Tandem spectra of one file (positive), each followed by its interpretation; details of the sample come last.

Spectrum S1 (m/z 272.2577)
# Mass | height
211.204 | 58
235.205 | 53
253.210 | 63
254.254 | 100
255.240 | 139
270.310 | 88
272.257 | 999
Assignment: Best ion formula, uncertain: C16H34NO2+. tR 6.1 min.

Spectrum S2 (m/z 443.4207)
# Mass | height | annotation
89.058 | 46 | 
120.099 | 86 | 
133.083 | 65 | 
213.109 | 48 | 
255.180 | 45 | 
283.199 | 50 | 
319.230 | 50 | 
324.326 | 999 | C21H42NO+
325.333 | 179 | 
326.333 | 50 | 
363.316 | 126 | 
364.318 | 75 | 
425.275 | 47 | 
443.420 | 514 | C26H55N2O3+ (precursor)
Assignment: Best ion formula, uncertain: C26H55N2O3+. tR 6.1 min.

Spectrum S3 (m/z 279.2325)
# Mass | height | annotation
81.072 | 47 | 
83.086 | 40 | C6H11+
95.086 | 225 | C7H11+
109.101 | 78 | C8H13+
123.116 | 77 | C9H15+
137.131 | 76 | C10H17+
151.150 | 48 | 
173.131 | 81 | 
181.121 | 41 | C11H17O2+ (loss of C7H14)
187.155 | 61 | 
195.139 | 143 | C12H19O2+ (loss of C6H12)
223.167 | 75 | C14H23O2+ (loss of C4H8)
237.187 | 43 | 
279.231 | 999 | C18H31O2+ (precursor)
Assignment: Tentatively the lipid FA 18:3 (C18H30O2, [M+H]+). tR 5.9 min.

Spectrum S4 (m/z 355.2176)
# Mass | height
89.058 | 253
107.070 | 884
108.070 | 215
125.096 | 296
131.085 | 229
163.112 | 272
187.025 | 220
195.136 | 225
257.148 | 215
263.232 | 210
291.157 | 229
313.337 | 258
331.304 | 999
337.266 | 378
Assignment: Best ion formula, uncertain: C16H35O6S+. This scan alone may not settle the call. tR 5.9 min.

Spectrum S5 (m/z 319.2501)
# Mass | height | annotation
100.085 | 93 | 
172.121 | 123 | 
200.150 | 123 | 
203.111 | 68 | 
210.158 | 119 | 
213.160 | 119 | 
227.201 | 999 | C14H27O2+ (loss of C3H8O3)
228.204 | 190 | 
257.212 | 294 | C15H29O3+ (loss of C2H6O2)
258.120 | 68 | 
258.212 | 237 | 
278.178 | 80 | 
291.083 | 77 | 
301.239 | 87 | C17H33O4+ (loss of H2O)
Assignment: Best ion formula, uncertain: C17H35O5+. This scan alone may not settle the call. tR 5.9 min.
Possible structures for C17H34O5 [M+H]+ (probability): 0.17 [2-hydroxy-3-(2-hydroxyethoxy)propyl] dodecanoate, CCCCCCCCCCCC(=O)OCC(O)COCCO; 0.04 CCCCCCCCCC1OCC(C(C)OCC(O)CO)O1; 0.79 none of these

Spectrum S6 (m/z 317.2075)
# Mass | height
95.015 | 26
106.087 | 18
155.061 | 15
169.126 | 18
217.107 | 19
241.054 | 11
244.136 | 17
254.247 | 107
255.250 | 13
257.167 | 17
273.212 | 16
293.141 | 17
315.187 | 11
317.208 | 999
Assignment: The ion is C18H30NaO3+. Another ion of the same compound would help confirm this. tR 6.1 min.

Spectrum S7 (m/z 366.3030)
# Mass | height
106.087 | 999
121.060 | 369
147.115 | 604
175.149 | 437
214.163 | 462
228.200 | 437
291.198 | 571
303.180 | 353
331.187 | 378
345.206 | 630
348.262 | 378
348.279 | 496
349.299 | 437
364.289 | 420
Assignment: Small ions: 106.087 C4H12NO2+. No formula scored well. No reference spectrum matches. tR 6.0 min.

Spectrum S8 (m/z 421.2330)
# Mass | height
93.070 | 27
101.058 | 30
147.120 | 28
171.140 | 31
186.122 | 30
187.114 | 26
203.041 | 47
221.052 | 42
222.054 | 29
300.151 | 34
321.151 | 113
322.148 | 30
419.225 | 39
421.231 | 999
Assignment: The ion is C18H39NaO7P+. This scan alone may not settle the call. tR 6.1 min.

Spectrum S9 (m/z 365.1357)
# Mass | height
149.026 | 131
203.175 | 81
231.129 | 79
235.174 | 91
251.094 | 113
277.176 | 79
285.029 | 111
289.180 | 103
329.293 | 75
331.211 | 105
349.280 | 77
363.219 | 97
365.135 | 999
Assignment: Best ion formula, uncertain: C20H22NaO5+. This scan alone may not settle the call. tR 6.1 min.

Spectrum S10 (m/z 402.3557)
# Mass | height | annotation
91.054 | 21 | 
102.090 | 15 | 
134.088 | 14 | 
183.176 | 19 | 
264.083 | 16 | 
283.264 | 714 | C18H35O2+
284.268 | 108 | 
285.268 | 22 | 
319.281 | 15 | 
340.278 | 15 | 
402.359 | 999 | C23H48NO4+ (precursor)
Assignment: Best ion formula, uncertain: C23H48NO4+. This scan alone may not settle the call. tR 6.0 min.

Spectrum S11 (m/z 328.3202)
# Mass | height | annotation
97.063 | 42 | 
98.061 | 28 | 
99.037 | 21 | 
109.068 | 24 | 
156.108 | 23 | 
195.097 | 22 | 
280.296 | 63 | 
292.301 | 44 | C20H38N+ (loss of 2 H2O)
293.317 | 28 | 
310.311 | 999 | C20H40NO+ (loss of H2O)
311.314 | 210 | 
316.245 | 20 | 
328.319 | 174 | C20H42NO2+ (precursor)
Assignment: Likely formula C20H41NO2 ([M+H]+, ion C20H42NO2+). tR 6.0 min.
Possible structures for C20H41NO2 [M+H]+ (probability): 0.11 N,N-Dimethylsphingosine, CCCCCCCCCCCCCC=CC(O)C(CO)N(C)C; 0.04 2-(methylamino)nonadec-4-ene-1,3-diol, CCCCCCCCCCCCCCC=CC(O)C(CO)NC; 0.85 none of these

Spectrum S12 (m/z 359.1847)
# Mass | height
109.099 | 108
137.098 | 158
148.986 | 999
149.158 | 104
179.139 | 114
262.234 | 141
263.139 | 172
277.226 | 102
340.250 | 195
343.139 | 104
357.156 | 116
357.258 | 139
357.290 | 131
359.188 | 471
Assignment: Best ion formula, uncertain: C16H32NaO5S+. This scan alone may not settle the call. Much of the strong signal is not assigned to this ion. tR 6.0 min.

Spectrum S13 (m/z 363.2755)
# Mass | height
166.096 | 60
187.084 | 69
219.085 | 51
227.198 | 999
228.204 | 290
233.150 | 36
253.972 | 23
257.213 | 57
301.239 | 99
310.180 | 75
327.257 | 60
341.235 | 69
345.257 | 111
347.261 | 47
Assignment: Best ion formula, uncertain: C19H39O6+. This scan alone may not settle the call. Much of the strong signal is not assigned to this ion. tR 5.9 min.

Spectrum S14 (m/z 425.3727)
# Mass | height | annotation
85.073 | 60 | 
171.112 | 64 | C8H15N2O2+
181.087 | 51 | C10H13O3+
193.097 | 48 | 
201.142 | 63 | 
263.192 | 73 | 
284.162 | 48 | 
301.241 | 46 | 
322.310 | 999 | C21H40NO+
323.313 | 238 | 
324.311 | 83 | 
330.226 | 54 | 
335.233 | 44 | 
425.378 | 347 | C25H49N2O3+ (precursor)
Assignment: [M+H]+ of C25H48N2O3; a weak lead is CCCCCCCCC=CCCCCCCCC(=O)NCCC[N+](C)(C)CC(=O)[O-] or something close to it. This scan alone may not settle the call. tR 6.0 min.
Possible structures (probability): 0.52 CCCCCCCCC=CCCCCCCCC(=O)NCCC[N+](C)(C)CC(=O)[O-] as [M+H]+; 0.07 CCCCCCCCC=CCCCCCCCC(=O)NCCC[N+](C)(C)CC(=O)O as [M]+; 0.41 none of these

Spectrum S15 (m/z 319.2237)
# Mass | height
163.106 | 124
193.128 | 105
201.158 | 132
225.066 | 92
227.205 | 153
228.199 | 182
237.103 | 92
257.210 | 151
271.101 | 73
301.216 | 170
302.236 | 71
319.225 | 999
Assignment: Best ion formula, uncertain: C20H31O3+. This scan alone may not settle the call. tR 5.9 min.

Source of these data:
Species: Homo sapiens
MS platform: maXis
Preparation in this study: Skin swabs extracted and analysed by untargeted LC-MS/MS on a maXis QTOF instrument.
Material: skin swab
Clinical group: psoriasis
Dataset: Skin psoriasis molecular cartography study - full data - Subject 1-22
Tags: Skin, Psoriasis
